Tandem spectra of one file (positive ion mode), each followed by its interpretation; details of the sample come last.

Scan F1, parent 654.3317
{"ms2": [[147.117, 2], [337.026, 16, "C18H10O5P+"], [393.087, 16, "C15H23O8P2+"], [394.094, 5], [469.118, 7, "C21H27O8P2+ (C12H27N lost)"], [525.182, 27, "C25H35O8P2+ (C8H19N lost)"], [526.187, 6], [527.187, 4], [581.244, 100, "C29H43O8P2+ (C4H11N lost)"], [582.247, 23], [583.253, 6], [637.303, 54, "C33H51O8P2+ (NH3 lost)"], [638.310, 16], [639.303, 3]]}
What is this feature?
Tentative composition C33H54NO8P2+. This spectrum alone may not be enough to confirm it. Observed at 488 s.
Possible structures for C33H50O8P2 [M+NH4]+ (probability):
CC(C)(C)c1ccc(OP2(=O)OCC3(CO2)COP(=O)(Oc2ccc(C(C)(C)C)cc2C(C)(C)C)OC3)c(C(C)(C)C)c1 (34%)
none of these (66%)

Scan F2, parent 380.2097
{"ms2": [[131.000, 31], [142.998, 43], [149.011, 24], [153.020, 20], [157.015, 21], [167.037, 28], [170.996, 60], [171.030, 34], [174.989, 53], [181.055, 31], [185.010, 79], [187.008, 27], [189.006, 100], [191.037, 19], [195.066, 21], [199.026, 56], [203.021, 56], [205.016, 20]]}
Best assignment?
Reads as metal adduct ion. Observed at 502 s.

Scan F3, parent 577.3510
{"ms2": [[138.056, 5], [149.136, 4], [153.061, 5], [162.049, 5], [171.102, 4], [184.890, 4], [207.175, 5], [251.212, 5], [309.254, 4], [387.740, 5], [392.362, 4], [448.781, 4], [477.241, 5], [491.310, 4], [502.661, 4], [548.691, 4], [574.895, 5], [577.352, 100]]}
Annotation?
Tentative composition C34H50NaO6+. This ion alone may not settle the call. Observed at 518 s.

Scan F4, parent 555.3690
{"ms2": [[93.071, 7, "C7H9+"], [109.098, 9], [135.120, 8], [147.117, 8, "C11H15+"], [167.109, 10], [181.120, 8], [187.148, 13, "C14H19+"], [197.081, 100, "C10H13O4+"], [198.083, 11], [203.180, 10, "C15H23+"], [212.116, 9], [229.196, 13, "C17H25+"], [245.114, 9], [249.109, 13], [275.138, 10], [303.232, 7, "C20H31O2+"], [383.143, 8], [518.408, 10]]}
Annotation?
Tentative composition C34H51O6+. A better scan would help confirm this. Observed at 518 s.

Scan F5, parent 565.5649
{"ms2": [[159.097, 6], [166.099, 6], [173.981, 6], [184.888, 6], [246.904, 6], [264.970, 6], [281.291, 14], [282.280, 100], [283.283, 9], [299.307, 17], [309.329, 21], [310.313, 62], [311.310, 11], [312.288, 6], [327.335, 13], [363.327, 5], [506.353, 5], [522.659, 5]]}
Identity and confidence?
Composition C36H73N2O2+; not identified further. A better scan would help confirm this. Observed at 533 s.

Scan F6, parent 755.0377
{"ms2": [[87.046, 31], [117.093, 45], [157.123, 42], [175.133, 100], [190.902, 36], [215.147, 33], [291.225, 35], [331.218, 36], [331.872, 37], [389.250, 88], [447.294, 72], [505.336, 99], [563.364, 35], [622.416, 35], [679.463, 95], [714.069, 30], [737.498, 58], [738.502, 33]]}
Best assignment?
No formula scored well. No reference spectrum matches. Observed at 541 s.

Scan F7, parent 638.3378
{"ms2": [[213.163, 9, "C16H21+"], [215.145, 7], [216.147, 10], [223.052, 38, "C11H12O3P+"], [224.055, 7], [241.066, 6], [271.210, 7], [279.114, 44, "C15H20O3P+"], [335.175, 18, "C12H33O6P2+"], [397.057, 9], [453.119, 39], [454.123, 7], [509.186, 100, "C25H35O7P2+ (C8H19N lost)"], [510.187, 23], [565.249, 29, "C29H43O7P2+ (C4H11N lost)"], [566.256, 9], [621.311, 34, "C33H51O7P2+ (NH3 lost)"], [622.313, 13]]}
What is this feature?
[M+NH4]+ of C33H50O7P2; best candidate, uncertain: CC(C)(C)c1ccc(OP2OCC3(CO2)COP(=O)(Oc2ccc(C(C)(C)C)cc2C(C)(C)C)OC3)c(C(C)(C)C)c1. Observed at 545 s.
Possible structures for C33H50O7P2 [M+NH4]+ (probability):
CC(C)(C)c1ccc(OP2OCC3(CO2)COP(=O)(Oc2ccc(C(C)(C)C)cc2C(C)(C)C)OC3)c(C(C)(C)C)c1 (51%)
none of these (49%)

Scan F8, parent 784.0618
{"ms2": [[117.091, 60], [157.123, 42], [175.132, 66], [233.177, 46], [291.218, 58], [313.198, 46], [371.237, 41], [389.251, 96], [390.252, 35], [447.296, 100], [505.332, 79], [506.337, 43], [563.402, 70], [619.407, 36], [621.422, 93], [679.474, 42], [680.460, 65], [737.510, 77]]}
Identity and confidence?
Low-mass fragments fit 117.091 C6H13O2+. No formula scored well. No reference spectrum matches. Observed at 551 s.

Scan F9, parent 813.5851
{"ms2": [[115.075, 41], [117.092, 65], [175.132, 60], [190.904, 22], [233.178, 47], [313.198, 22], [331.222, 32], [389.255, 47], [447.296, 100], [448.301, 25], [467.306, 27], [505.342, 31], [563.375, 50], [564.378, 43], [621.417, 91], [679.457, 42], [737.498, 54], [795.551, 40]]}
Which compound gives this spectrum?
No formula scored well. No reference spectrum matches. Observed at 560 s.

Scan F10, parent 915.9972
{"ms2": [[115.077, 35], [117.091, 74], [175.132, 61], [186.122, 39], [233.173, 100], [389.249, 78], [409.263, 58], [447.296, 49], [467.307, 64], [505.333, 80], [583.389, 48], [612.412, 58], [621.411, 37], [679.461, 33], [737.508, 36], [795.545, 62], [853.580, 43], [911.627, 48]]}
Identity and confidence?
Low-mass fragments fit 117.091 C6H13O2+. No formula scored well. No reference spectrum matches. Observed at 569 s.

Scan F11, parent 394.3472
{"ms2": [[134.096, 9, "C9H12N+"], [134.177, 1], [135.098, 2], [139.974, 1], [184.890, 1], [201.870, 1], [250.158, 1], [251.182, 1], [253.111, 1], [279.947, 1], [281.226, 1], [309.241, 1], [322.254, 17, "C23H32N+ (piece *C(C)(C)c1ccc(Nc2ccc(C(C)(C)CC(C)(C)C)cc2)cc1)"], [322.321, 1], [323.259, 6], [324.262, 3], [355.246, 1], [394.347, 100, "C28H44N+ precursor"]]}
What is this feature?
[M+H]+ of C28H43N, probably DODPA, CC(C)(C)CC(C)(C)c1ccc(Nc2ccc(C(C)(C)CC(C)(C)C)cc2)cc1. Class: Benzene and substituted derivatives. A better scan would help confirm this. Observed at 580 s.
Possible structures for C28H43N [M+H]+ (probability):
DODPA, CC(C)(C)CC(C)(C)c1ccc(Nc2ccc(C(C)(C)CC(C)(C)C)cc2)cc1 (72%)
CCC(C)CC(C)(C)c1ccc(Nc2ccc(C(C)(C)CC(C)(C)C)cc2)cc1 (5%)
none of these (23%)

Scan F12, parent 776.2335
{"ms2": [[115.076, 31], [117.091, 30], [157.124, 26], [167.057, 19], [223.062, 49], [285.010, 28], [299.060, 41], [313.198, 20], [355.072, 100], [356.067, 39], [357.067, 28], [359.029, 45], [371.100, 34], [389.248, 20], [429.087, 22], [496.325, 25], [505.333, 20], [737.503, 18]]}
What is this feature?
Reads as siloxane background ion. A better scan would help confirm this. Observed at 583 s.

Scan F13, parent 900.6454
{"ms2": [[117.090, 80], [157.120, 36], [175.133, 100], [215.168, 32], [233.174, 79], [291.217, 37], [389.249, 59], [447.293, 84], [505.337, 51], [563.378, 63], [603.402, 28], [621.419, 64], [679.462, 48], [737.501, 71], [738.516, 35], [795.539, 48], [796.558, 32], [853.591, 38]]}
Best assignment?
No formula scored well. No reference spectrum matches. Observed at 587 s.

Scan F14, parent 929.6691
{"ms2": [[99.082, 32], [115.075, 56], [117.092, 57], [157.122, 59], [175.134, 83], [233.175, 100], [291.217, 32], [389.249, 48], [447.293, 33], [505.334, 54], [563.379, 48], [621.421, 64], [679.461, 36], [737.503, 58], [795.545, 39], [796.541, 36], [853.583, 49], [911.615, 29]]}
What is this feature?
Low-mass fragments fit 157.122 C9H17O2+. No formula scored well. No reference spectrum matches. Observed at 598 s.

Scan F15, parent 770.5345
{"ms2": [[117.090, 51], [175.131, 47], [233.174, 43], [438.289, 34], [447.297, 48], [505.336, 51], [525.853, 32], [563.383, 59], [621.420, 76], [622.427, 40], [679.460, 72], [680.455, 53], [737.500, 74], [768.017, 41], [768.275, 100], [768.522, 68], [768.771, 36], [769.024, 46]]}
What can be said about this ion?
No formula scored well. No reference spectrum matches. Observed at 615 s.

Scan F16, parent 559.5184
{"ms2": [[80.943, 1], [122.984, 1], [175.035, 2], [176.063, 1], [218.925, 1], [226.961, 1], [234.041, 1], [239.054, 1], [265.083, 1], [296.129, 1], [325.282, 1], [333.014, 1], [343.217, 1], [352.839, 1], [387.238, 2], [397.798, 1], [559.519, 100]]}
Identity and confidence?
Tentative composition C34H68N2NaO2+. This ion alone may not settle the call. Observed at 669 s.

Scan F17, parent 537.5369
{"ms2": [[118.970, 2], [175.015, 2], [175.036, 3], [188.933, 2], [253.116, 2], [254.245, 3], [280.885, 2], [281.299, 15], [282.279, 100, "C18H36NO+"], [283.282, 16], [284.286, 4], [299.310, 14], [300.002, 2], [300.305, 3]]}
What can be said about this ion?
Ion C34H69N2O2+, likely [M+H]+ of C34H68N2O2; structure open. A better scan would help confirm this. Observed at 671 s.
Possible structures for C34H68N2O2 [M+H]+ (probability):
N-[2-(hexadecanoylamino)ethyl]hexadecanamide, CCCCCCCCCCCCCCCC(=O)NCCNC(=O)CCCCCCCCCCCCCCC (45%)
none of these (55%)

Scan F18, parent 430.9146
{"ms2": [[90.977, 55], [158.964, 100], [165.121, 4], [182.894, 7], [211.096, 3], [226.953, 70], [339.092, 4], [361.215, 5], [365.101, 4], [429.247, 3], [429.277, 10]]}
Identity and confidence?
Likely salt cluster ion: C6H6O12Na7+. Observed at 728 s.

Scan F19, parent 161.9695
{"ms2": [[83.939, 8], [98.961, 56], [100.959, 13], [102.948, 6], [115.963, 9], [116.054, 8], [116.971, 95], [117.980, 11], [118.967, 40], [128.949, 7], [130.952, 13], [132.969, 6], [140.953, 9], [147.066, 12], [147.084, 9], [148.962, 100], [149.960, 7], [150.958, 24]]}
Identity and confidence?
Reads as inorganic or metal-containing ion. Observed at 731 s.

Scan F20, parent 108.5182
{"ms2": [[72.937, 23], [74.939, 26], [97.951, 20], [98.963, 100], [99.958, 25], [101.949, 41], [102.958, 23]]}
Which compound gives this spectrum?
Reads as inorganic or metal-containing ion. Observed at 733 s.

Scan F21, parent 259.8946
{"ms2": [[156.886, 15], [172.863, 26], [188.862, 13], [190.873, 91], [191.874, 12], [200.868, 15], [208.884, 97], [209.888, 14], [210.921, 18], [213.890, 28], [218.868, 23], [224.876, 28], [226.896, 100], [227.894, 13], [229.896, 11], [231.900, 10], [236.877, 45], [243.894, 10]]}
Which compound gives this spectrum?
Reads as inorganic or metal-containing ion. Observed at 734 s.

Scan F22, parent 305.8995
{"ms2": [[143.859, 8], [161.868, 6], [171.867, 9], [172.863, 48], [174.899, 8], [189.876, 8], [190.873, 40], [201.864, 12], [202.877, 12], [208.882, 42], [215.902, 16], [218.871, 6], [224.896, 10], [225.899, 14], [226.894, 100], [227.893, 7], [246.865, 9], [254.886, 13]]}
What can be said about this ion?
Reads as inorganic or metal-containing ion. Observed at 741 s.

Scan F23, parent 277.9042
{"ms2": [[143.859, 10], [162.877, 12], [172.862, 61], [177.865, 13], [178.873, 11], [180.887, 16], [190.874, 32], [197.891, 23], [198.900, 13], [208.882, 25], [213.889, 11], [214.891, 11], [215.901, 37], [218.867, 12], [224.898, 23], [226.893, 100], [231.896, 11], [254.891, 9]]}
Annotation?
Reads as inorganic or metal-containing ion. Observed at 746 s.

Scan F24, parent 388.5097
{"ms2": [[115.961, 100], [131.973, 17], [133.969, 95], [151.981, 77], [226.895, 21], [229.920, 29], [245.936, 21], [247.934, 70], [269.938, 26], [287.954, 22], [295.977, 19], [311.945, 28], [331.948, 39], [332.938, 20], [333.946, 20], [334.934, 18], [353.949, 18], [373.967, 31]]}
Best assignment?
Reads as inorganic or metal-containing ion. Observed at 747 s.

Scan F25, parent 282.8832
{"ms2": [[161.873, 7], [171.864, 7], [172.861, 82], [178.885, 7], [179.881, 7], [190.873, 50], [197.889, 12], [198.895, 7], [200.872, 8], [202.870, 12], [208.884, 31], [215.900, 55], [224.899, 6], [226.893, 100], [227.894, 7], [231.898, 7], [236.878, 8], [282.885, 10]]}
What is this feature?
Reads as inorganic or metal-containing ion. Observed at 749 s.

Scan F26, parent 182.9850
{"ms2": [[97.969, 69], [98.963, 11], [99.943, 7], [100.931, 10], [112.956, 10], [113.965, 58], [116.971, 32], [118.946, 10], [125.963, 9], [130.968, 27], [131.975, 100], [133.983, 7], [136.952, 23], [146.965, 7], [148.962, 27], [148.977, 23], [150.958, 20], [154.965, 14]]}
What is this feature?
Reads as inorganic or metal-containing ion. Observed at 751 s.

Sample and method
Source: Mus musculus
Instrument: impact
Study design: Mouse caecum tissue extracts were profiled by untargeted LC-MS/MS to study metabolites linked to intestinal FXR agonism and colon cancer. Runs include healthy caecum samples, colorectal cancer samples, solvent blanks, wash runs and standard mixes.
Run details: method: C18 RP-UHPLC, Bruker Maxis Impact, positive ESI; extract: methanol-water (1:1); material: caecum tissue; health: healthy
Dataset: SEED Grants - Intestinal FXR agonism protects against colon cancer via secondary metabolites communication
